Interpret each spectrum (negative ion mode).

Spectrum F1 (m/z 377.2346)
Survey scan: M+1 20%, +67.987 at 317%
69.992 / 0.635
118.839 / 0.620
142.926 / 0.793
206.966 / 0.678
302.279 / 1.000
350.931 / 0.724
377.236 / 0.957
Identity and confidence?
Ion formula probably C22H33O5-. Some main peaks are unassigned, so the spectrum may be mixed. tR 726 s. Energy setting: 40.

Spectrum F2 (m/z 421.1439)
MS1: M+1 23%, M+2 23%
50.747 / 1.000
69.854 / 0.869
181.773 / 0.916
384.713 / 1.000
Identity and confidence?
Ion formula probably C22H26ClO6-. Another ion of the same compound would help confirm this. Some main peaks are unassigned, so the spectrum may be mixed. tR 726 s. Energy setting: 40.

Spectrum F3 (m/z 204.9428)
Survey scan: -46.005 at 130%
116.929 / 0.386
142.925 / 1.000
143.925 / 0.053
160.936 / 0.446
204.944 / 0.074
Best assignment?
Reads as inorganic or metal-containing ion. Confidence 0.80. tR 726 s. Energy setting: 40.

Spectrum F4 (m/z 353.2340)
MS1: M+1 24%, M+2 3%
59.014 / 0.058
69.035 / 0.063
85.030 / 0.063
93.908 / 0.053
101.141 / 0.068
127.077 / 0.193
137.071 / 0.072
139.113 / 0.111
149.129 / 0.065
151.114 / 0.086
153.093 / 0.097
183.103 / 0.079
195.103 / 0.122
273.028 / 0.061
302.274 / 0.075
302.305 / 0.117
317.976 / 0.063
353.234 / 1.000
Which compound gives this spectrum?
Fragments: 195.103 C11H15O3-, 127.077 C7H11O2-. C20H33O5-; most likely C20H34O5 as [M-H]-. No structure assigned. Confidence 0.77. tR 726 s. Energy setting: 40.

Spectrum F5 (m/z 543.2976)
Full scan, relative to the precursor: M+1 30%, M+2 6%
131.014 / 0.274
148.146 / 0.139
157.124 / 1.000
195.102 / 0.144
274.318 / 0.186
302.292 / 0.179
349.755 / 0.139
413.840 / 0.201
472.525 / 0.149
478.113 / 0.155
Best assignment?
No confident match or formula. tR 727 s. Energy setting: 40.

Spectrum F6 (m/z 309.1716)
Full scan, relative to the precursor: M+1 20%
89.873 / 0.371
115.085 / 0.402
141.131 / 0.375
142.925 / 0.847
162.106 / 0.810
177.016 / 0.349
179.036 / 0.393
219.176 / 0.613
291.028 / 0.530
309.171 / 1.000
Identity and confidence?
Ion formula probably C17H25O5-. This scan alone may not settle the call. Some main peaks are unassigned, so the spectrum may be mixed. tR 727 s. Energy setting: 40.

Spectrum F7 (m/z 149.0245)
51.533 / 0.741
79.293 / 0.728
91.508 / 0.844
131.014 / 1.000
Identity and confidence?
Ion formula probably C8H5O3-. This scan alone may not settle the call. Some main peaks are unassigned, so the spectrum may be mixed. tR 727 s. Energy setting: 40.

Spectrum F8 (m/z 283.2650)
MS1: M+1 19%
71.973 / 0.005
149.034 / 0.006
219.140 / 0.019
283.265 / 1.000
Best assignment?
The ion is C18H35O2-. tR 727 s. Energy setting: 40.

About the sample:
Sample origin: Mus musculus
Instrument: Thermo Q Exactive HF hybrid Orbitrap
Genotype: wild type
Strain: C57 (wild-type control for Shank3b)
Material: anterior cingulate cortex
Sample metadata: sample source: Anterior Cingulate Cortex; treatment: WT
Study: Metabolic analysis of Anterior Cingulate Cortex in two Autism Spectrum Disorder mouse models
